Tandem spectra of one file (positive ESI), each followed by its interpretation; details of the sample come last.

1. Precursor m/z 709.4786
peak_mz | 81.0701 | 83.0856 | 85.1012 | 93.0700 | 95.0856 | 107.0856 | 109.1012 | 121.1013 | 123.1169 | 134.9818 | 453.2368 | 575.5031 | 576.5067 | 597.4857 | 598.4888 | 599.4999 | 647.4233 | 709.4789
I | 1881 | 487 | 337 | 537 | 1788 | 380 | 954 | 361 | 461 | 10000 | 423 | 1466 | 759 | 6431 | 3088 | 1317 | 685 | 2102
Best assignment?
Likely formula C38H71O8P ([M+Na]+, ion C38H71NaO8P+). Class: Glycerophospholipids. Estimated probability 0.93. Retention time: 393 s.
Fragment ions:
709.4789 C38H71NaO8P+ precursor
599.4999 C37H68NaO4+
453.2368 C22H39NaO6P+
134.9818 CH5NaO4P+
123.1169 C9H15+
109.1012 C8H13+
95.0856 C7H11+
93.0700 C7H9+
83.0856 C6H11+
81.0701 C6H9+
Possible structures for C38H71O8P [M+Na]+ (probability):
30% CCCCCC=CCC=CCCCCCCCC(=O)OC(COC(=O)CCCCCCCCCCCCCCC)COP(=O)(O)OC
7% CCCC=CCC=CCCCCCCCC(=O)OC(COC(=O)CCCCCCCCCCCCCCCCC)COP(=O)(O)OC
63% not listed

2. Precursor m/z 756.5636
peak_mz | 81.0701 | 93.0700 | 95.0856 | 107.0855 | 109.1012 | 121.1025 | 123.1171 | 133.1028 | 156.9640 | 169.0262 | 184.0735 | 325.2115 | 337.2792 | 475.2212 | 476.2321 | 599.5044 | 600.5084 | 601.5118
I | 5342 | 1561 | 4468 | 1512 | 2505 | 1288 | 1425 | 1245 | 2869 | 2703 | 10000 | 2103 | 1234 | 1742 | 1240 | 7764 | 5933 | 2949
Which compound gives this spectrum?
Small ions: 123.1171 C9H15+, 109.1012 C8H13+, 107.0855 C8H11+, 95.0856 C7H11+, 93.0700 C7H9+, 81.0701 C6H9+. Retention time: 393 s.

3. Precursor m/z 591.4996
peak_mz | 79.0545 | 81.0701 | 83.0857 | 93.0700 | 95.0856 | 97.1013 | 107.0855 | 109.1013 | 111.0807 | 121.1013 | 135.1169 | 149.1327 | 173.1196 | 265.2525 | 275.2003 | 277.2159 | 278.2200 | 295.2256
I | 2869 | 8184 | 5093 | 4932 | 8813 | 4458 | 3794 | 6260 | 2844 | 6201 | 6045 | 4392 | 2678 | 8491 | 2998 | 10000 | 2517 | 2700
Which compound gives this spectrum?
Candidate ion formulas, none certain: C37H67O5+ (score 0.83, explains 93%). If right, neutral C37H66O5, [M+H]+. Under C37H67O5+: fragment formulas: 295.2256 C18H31O3+, 277.2159 C18H29O2+, 275.2003 C18H27O2+, 265.2525 C18H33O+, 149.1327 C11H17+, 135.1169 C10H15+, 121.1013 C9H13+, 111.0807 C7H11O+, 109.1013 C8H13+, 107.0855 C8H11+, 97.1013 C7H13+, 95.0856 C7H11+, 93.0700 C7H9+, 83.0857 C6H11+, 81.0701 C6H9+, 79.0545 C6H7+. Retention time: 393 s.

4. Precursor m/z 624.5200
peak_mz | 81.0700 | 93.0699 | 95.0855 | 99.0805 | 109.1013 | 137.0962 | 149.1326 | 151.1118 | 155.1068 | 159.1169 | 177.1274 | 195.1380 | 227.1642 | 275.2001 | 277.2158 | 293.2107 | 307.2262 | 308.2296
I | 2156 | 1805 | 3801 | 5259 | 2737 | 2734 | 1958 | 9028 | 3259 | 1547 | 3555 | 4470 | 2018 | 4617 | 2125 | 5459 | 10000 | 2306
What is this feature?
Best ion formula, uncertain: C37H70NO6+. Estimated probability 0.67. Retention time: 393 s.
Fragment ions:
307.2262 C19H31O3+
293.2107 C18H29O3+
277.2158 C18H29O2+
275.2001 C18H27O2+
227.1642 C13H23O3+
195.1380 C12H19O2+
177.1274 C12H17O+
159.1169 C12H15+
155.1068 C9H15O2+
151.1118 C10H15O+
149.1326 C11H17+
137.0962 C9H13O+
109.1013 C8H13+
99.0805 C6H11O+
95.0855 C7H11+
93.0699 C7H9+
81.0700 C6H9+
Possible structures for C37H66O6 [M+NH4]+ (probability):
10% CCCCCCCCC=CCCCCCCCC(=O)OC(C=CC(O)CCCCC)C(=O)CCCCCCCC(=O)OC (in silico)
90% not listed

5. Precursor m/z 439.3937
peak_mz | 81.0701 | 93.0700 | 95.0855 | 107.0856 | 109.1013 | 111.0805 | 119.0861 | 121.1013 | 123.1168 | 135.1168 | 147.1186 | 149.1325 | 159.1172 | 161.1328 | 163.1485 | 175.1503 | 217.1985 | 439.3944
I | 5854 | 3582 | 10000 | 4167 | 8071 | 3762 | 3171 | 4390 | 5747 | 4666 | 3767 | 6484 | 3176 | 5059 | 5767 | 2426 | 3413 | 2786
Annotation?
Best ion formula, uncertain: C31H51O+. Estimated probability 0.82. Retention time: 395 s.
Fragment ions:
439.3944 C31H51O+ precursor
163.1485 C12H19+
161.1328 C12H17+
159.1172 C12H15+
149.1325 C11H17+
135.1168 C10H15+
123.1168 C9H15+
121.1013 C9H13+
119.0861 C9H11+
111.0805 C7H11O+
109.1013 C8H13+
107.0856 C8H11+
95.0855 C7H11+
93.0700 C7H9+
81.0701 C6H9+

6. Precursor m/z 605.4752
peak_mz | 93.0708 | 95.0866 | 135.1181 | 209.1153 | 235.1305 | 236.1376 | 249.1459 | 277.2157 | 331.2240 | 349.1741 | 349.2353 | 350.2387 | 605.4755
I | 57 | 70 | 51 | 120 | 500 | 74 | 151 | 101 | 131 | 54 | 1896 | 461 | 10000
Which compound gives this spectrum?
Best ion formula, uncertain: C35H66NaO6+. Estimated probability 0.62. Retention time: 395 s.
Fragment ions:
605.4755 C35H66NaO6+ precursor
349.2353 C19H34NaO4+
331.2240 C19H32NaO3+
277.2157 C18H29O2+
249.1459 C13H22NaO3+
235.1305 C12H20NaO3+
209.1153 C10H18NaO3+

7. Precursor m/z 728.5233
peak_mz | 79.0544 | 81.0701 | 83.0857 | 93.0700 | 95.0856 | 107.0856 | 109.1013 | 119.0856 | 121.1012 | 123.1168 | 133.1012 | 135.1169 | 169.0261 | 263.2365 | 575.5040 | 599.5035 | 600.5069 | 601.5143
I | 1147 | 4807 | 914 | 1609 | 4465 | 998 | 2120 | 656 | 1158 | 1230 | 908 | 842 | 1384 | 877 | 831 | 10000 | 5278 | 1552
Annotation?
Best ion formula, uncertain: C40H75NO8P+. Estimated probability 0.79. Retention time: 396 s.
Fragment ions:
599.5035 C39H67O4+
575.5040 C37H67O4+
263.2365 C18H31O+
169.0261 C4H10O5P+
135.1169 C10H15+
133.1012 C10H13+
123.1168 C9H15+
121.1012 C9H13+
119.0856 C9H11+
109.1013 C8H13+
107.0856 C8H11+
95.0856 C7H11+
93.0700 C7H9+
83.0857 C6H11+
81.0701 C6H9+
79.0544 C6H7+

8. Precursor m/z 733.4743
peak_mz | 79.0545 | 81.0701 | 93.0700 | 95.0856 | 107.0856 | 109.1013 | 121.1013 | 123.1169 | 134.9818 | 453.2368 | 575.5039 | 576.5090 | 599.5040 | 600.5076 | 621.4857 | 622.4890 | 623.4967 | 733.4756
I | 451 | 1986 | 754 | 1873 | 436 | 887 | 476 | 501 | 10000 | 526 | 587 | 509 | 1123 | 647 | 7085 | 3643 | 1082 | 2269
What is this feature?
Tentatively CCCCCC=CCC=CCCCCCCCC(=O)OCC(COP(=O)(O)OC)OC(=O)CCCCCCCC=CCC=CCCCCC or a related isomer (C40H71O8P, [M+Na]+). Estimated probability 0.60. Retention time: 397 s.
Fragment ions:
733.4756 C40H71NaO8P+ precursor
453.2368 C22H39NaO6P+
134.9818 CH5NaO4P+
123.1169 C9H15+
121.1013 C9H13+
109.1013 C8H13+
107.0856 C8H11+
95.0856 C7H11+
93.0700 C7H9+
81.0701 C6H9+
79.0545 C6H7+
Possible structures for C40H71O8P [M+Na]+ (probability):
60% CCCCCC=CCC=CCCCCCCCC(=O)OCC(COP(=O)(O)OC)OC(=O)CCCCCCCC=CCC=CCCCCC
4% CCC=CCC=CCC=CCCCCCCCCCC(=O)OC(COC(=O)CCCCCCCC=CCCCCCC)COP(=O)(O)OC
36% not listed

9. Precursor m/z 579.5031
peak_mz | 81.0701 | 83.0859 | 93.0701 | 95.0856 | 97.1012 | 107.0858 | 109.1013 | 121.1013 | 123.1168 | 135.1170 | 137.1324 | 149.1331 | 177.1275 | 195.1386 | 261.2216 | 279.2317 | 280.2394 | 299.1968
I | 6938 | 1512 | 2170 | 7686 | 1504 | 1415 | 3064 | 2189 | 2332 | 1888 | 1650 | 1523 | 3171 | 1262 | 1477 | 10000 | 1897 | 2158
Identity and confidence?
Best ion formula, uncertain: C36H67O5+. Estimated probability 0.53. Retention time: 397 s.
Fragment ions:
279.2317 C18H31O2+
261.2216 C18H29O+
195.1386 C12H19O2+
177.1275 C12H17O+
149.1331 C11H17+
137.1324 C10H17+
135.1170 C10H15+
123.1168 C9H15+
121.1013 C9H13+
109.1013 C8H13+
107.0858 C8H11+
97.1012 C7H13+
95.0856 C7H11+
93.0701 C7H9+
83.0859 C6H11+
81.0701 C6H9+

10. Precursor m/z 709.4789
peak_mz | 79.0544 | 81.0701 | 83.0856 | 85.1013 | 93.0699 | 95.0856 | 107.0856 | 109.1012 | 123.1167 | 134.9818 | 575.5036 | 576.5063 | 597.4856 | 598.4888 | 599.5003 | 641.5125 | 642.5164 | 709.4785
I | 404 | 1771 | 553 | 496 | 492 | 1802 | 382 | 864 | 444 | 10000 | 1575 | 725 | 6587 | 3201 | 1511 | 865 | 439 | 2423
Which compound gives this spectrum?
Likely formula C38H71O8P ([M+Na]+, ion C38H71NaO8P+). Class: Glycerophospholipids. Estimated probability 0.93. Retention time: 399 s.
Fragment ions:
709.4785 C38H71NaO8P+ precursor
599.5003 C37H68NaO4+
134.9818 CH5NaO4P+
123.1167 C9H15+
109.1012 C8H13+
95.0856 C7H11+
93.0699 C7H9+
85.1013 C6H13+
83.0856 C6H11+
81.0701 C6H9+
79.0544 C6H7+
Possible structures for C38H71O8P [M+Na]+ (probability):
30% CCCCCC=CCC=CCCCCCCCC(=O)OC(COC(=O)CCCCCCCCCCCCCCC)COP(=O)(O)OC
7% CCCC=CCC=CCCCCCCCC(=O)OC(COC(=O)CCCCCCCCCCCCCCCCC)COP(=O)(O)OC
63% not listed

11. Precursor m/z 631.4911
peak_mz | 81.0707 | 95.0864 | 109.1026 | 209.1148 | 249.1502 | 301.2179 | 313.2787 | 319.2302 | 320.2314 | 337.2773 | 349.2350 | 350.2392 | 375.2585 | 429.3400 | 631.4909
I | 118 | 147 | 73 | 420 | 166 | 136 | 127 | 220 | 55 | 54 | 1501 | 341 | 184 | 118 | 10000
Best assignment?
Best ion formula, uncertain: C37H68NaO6+. Retention time: 399 s.
Fragment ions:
631.4909 C37H68NaO6+ precursor
349.2350 C19H34NaO4+
301.2179 C20H29O2+
209.1148 C10H18NaO3+
95.0864 C7H11+
81.0707 C6H9+

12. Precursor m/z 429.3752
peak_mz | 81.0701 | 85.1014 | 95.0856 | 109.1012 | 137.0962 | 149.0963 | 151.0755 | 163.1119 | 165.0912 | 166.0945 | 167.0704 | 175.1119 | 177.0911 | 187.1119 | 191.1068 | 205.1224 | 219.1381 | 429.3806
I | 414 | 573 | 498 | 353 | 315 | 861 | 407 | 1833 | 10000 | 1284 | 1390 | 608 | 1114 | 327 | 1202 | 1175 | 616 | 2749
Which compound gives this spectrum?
Likely formula C29H48O2 ([M+H]+, ion C29H49O2+). Class: Prenol lipids. Estimated probability 0.72. Retention time: 400 s.
Fragment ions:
219.1381 C14H19O2+
205.1224 C13H17O2+
191.1068 C12H15O2+
177.0911 C11H13O2+
175.1119 C12H15O+
165.0912 C10H13O2+
163.1119 C11H15O+
151.0755 C9H11O2+
149.0963 C10H13O+
95.0856 C7H11+
85.1014 C6H13+
81.0701 C6H9+
Possible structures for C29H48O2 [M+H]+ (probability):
30% C=C(C)CCCC(C)CCCC(C)CCCC1(C)CCc2c(C)c(O)c(C)c(C)c2O1
3% C=C(C)C(CCC(C)CCCC(C)C)CCC1(C)CCc2c(C)c(O)c(C)c(C)c2O1
67% not listed

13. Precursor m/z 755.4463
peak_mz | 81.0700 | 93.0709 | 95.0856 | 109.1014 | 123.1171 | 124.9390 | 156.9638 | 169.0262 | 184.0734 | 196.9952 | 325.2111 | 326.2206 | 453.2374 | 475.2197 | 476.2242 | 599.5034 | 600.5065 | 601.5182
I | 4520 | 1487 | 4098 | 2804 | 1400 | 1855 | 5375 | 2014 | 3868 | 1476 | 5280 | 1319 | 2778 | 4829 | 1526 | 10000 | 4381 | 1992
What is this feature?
Small ions: 123.1171 C9H15+, 109.1014 C8H13+, 95.0856 C7H11+, 81.0700 C6H9+. Retention time: 400 s.

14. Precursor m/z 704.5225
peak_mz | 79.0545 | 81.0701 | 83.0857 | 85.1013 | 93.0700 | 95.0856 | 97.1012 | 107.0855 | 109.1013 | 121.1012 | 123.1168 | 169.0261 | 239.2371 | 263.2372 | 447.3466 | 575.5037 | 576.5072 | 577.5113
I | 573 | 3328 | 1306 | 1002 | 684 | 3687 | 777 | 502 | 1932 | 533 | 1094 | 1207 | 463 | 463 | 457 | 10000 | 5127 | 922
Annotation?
Likely formula C38H71O8P ([M+NH4]+, ion C38H75NO8P+). Estimated probability 0.97. Retention time: 401 s.
Fragment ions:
575.5037 C37H67O4+
263.2372 C18H31O+
239.2371 C16H31O+
169.0261 C4H10O5P+
123.1168 C9H15+
121.1012 C9H13+
109.1013 C8H13+
107.0855 C8H11+
97.1012 C7H13+
95.0856 C7H11+
93.0700 C7H9+
85.1013 C6H13+
83.0857 C6H11+
81.0701 C6H9+
79.0545 C6H7+
Possible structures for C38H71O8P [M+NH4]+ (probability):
30% CCCCCC=CCC=CCCCCCCCC(=O)OC(COC(=O)CCCCCCCCCCCCCCC)COP(=O)(O)OC
4% CCCCCC=CCC=CCCCCCCCC(=O)OCC(COP(=O)(O)OC)OC(=O)CCCCCCCCCCCCCCC (in silico)
66% not listed

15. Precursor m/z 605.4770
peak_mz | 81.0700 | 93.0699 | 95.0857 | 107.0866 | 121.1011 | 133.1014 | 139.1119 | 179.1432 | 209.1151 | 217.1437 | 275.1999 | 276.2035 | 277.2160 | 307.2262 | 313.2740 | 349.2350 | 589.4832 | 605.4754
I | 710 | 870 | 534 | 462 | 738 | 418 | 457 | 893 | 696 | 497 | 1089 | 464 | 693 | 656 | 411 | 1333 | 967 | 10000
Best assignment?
Best ion formula, uncertain: C35H66NaO6+. A better scan would help confirm this. Estimated probability 0.74. Retention time: 402 s.
Fragment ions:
605.4754 C35H66NaO6+ precursor
349.2350 C19H34NaO4+
313.2740 C19H37O3+
277.2160 C18H29O2+
217.1437 C11H21O4+
209.1151 C10H18NaO3+
179.1432 C12H19O+
139.1119 C9H15O+
133.1014 C10H13+
121.1011 C9H13+
107.0866 C8H11+
95.0857 C7H11+
93.0699 C7H9+
81.0700 C6H9+

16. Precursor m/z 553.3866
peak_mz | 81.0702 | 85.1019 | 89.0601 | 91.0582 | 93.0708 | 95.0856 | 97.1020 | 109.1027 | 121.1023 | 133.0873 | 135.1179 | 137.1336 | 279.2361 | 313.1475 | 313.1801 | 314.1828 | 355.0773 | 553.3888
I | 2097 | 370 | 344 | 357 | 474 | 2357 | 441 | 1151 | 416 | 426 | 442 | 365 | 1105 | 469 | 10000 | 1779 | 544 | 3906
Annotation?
Tentatively CCCCCCCCCCCCOC(=O)CCSCCC(=O)OCCCCCCC(O)CCCCC or a related isomer (C30H58O5S, [M+Na]+). Another ion of the same compound would help confirm this. Estimated probability 0.59. Retention time: 402 s.
Fragment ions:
553.3888 C30H58NaO5S+ precursor
313.1801 C15H30NaO3S+
135.1179 C10H15+
97.1020 C7H13+
95.0856 C7H11+
93.0708 C7H9+
81.0702 C6H9+

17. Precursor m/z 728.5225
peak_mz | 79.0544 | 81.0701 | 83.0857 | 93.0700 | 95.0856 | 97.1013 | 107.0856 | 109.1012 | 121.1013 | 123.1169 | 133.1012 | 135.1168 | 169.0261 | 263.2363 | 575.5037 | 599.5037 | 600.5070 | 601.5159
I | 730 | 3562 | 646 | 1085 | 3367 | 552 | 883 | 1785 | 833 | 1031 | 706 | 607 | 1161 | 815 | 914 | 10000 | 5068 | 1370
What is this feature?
[M+NH4]+ of C40H71O8P; probably CCCCCC=CCC=CCCCCCCCC(=O)OCC(COP(=O)(O)OC)OC(=O)CCCCCCCC=CCC=CCCCCC or a near isomer. Estimated probability 0.72. Retention time: 402 s.
Fragment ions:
601.5159 C39H69O4+
599.5037 C39H67O4+
575.5037 C37H67O4+
263.2363 C18H31O+
169.0261 C4H10O5P+
135.1168 C10H15+
133.1012 C10H13+
123.1169 C9H15+
121.1013 C9H13+
109.1012 C8H13+
107.0856 C8H11+
97.1013 C7H13+
95.0856 C7H11+
93.0700 C7H9+
83.0857 C6H11+
81.0701 C6H9+
79.0544 C6H7+
Possible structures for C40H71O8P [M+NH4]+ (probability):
72% CCCCCC=CCC=CCCCCCCCC(=O)OCC(COP(=O)(O)OC)OC(=O)CCCCCCCC=CCC=CCCCCC
3% CCC=CCC=CCC=CCCCCCCCCCC(=O)OC(COC(=O)CCCCCCCC=CCCCCCC)COP(=O)(O)OC
25% not listed

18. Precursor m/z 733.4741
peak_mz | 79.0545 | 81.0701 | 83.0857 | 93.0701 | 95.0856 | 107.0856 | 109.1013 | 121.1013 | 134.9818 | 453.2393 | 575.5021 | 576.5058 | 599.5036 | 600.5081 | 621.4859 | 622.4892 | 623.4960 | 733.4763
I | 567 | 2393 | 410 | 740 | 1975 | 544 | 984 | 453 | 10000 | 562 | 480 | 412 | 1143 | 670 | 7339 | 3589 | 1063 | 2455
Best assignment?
Tentatively CCCCCC=CCC=CCCCCCCCC(=O)OCC(COP(=O)(O)OC)OC(=O)CCCCCCCC=CCC=CCCCCC or a related isomer (C40H71O8P, [M+Na]+). A better scan would help confirm this. Estimated probability 0.58. Retention time: 403 s.
Fragment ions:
733.4763 C40H71NaO8P+ precursor
134.9818 CH5NaO4P+
121.1013 C9H13+
109.1013 C8H13+
107.0856 C8H11+
95.0856 C7H11+
93.0701 C7H9+
83.0857 C6H11+
81.0701 C6H9+
79.0545 C6H7+
Possible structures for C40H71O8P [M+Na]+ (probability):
58% CCCCCC=CCC=CCCCCCCCC(=O)OCC(COP(=O)(O)OC)OC(=O)CCCCCCCC=CCC=CCCCCC
3% CCC=CCC=CCC=CCCCCCCCCCC(=O)OC(COC(=O)CCCCCCCC=CCCCCCC)COP(=O)(O)OC
39% not listed

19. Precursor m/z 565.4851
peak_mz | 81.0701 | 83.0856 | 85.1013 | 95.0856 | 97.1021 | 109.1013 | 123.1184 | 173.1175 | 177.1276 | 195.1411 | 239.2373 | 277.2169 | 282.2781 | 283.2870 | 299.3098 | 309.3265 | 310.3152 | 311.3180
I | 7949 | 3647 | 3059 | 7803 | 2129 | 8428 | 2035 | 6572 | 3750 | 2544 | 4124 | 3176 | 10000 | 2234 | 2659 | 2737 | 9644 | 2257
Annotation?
Small ions: 109.1013 C8H13+, 97.1021 C7H13+, 95.0856 C7H11+, 85.1013 C6H13+, 83.0856 C6H11+, 81.0701 C6H9+. Retention time: 403 s.

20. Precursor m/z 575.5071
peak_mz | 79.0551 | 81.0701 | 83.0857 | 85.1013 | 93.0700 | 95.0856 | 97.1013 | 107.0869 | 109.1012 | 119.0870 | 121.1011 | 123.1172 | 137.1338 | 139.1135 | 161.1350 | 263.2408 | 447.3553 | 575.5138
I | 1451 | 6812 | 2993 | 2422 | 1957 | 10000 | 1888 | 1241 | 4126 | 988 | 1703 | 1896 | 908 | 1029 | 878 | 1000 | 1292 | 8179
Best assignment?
Small ions: 123.1172 C9H15+, 121.1011 C9H13+, 109.1012 C8H13+, 97.1013 C7H13+, 95.0856 C7H11+, 93.0700 C7H9+, 85.1013 C6H13+, 83.0857 C6H11+, 81.0701 C6H9+, 79.0551 C6H7+. Retention time: 404 s.

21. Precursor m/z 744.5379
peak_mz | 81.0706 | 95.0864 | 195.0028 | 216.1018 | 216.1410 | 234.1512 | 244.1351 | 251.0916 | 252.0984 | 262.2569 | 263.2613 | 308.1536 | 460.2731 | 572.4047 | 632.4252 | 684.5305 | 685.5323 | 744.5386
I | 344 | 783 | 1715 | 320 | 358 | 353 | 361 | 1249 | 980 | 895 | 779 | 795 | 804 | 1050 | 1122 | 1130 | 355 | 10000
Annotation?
Small ions: 95.0864 C7H11+, 81.0706 C6H9+. Retention time: 404 s.

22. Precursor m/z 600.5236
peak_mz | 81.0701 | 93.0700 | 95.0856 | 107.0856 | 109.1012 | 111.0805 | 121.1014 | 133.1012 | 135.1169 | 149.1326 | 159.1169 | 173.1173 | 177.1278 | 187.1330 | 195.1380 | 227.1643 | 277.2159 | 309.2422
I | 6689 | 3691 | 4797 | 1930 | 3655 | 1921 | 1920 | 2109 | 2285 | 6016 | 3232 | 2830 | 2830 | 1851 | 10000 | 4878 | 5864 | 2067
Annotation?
Best ion formula, uncertain: C35H70NO6+. Estimated probability 0.59. Retention time: 404 s.
Fragment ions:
309.2422 C19H33O3+
277.2159 C18H29O2+
227.1643 C13H23O3+
195.1380 C12H19O2+
187.1330 C10H19O3+
177.1278 C12H17O+
173.1173 C9H17O3+
159.1169 C12H15+
149.1326 C11H17+
135.1169 C10H15+
133.1012 C10H13+
121.1014 C9H13+
111.0805 C7H11O+
109.1012 C8H13+
107.0856 C8H11+
95.0856 C7H11+
93.0700 C7H9+
81.0701 C6H9+

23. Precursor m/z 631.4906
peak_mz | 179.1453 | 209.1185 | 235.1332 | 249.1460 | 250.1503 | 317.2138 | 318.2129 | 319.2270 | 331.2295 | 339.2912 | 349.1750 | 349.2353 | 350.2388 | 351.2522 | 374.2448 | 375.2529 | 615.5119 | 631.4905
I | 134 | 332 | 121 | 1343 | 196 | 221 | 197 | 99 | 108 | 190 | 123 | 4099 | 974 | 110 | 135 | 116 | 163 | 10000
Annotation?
Likely formula C37H68O6 ([M+Na]+, ion C37H68NaO6+). Estimated probability 0.73. Retention time: 405 s.
Fragment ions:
631.4905 C37H68NaO6+ precursor
349.2353 C19H34NaO4+
339.2912 C21H39O3+
249.1460 C13H22NaO3+
209.1185 C12H17O3+

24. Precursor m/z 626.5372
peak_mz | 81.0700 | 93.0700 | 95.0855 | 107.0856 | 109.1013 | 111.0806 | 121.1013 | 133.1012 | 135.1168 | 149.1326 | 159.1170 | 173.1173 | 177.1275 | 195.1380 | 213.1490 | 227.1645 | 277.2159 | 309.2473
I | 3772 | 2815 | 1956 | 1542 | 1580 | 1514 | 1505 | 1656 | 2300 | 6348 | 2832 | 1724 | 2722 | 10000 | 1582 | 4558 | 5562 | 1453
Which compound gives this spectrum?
Likely formula C37H68O6 ([M+NH4]+, ion C37H72NO6+). Estimated probability 0.78. Retention time: 405 s.
Fragment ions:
277.2159 C18H29O2+
227.1645 C13H23O3+
213.1490 C12H21O3+
195.1380 C12H19O2+
177.1275 C12H17O+
173.1173 C9H17O3+
159.1170 C12H15+
149.1326 C11H17+
135.1168 C10H15+
133.1012 C10H13+
121.1013 C9H13+
111.0806 C7H11O+
109.1013 C8H13+
107.0856 C8H11+
95.0855 C7H11+
93.0700 C7H9+
81.0700 C6H9+

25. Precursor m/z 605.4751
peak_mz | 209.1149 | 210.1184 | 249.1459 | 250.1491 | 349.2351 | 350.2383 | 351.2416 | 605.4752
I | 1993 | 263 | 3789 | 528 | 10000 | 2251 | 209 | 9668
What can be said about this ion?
Best ion formula, uncertain: C35H66NaO6+. Estimated probability 0.62. Retention time: 407 s.
Fragment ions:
605.4752 C35H66NaO6+ precursor
349.2351 C19H34NaO4+
249.1459 C13H22NaO3+
209.1149 C10H18NaO3+

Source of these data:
Source: Zea mays with Bacillus subtilis
MS platform: Q-Exactive
Preparation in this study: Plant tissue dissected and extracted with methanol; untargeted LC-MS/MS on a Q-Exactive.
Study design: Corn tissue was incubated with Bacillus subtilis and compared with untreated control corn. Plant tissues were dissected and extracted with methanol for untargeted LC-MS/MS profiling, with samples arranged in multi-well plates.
Treatment: Bacillus subtilis inoculation
Material: corn plant tissue
Extract: methanol
Title: Corn-Bacillus Interaction V
MassIVE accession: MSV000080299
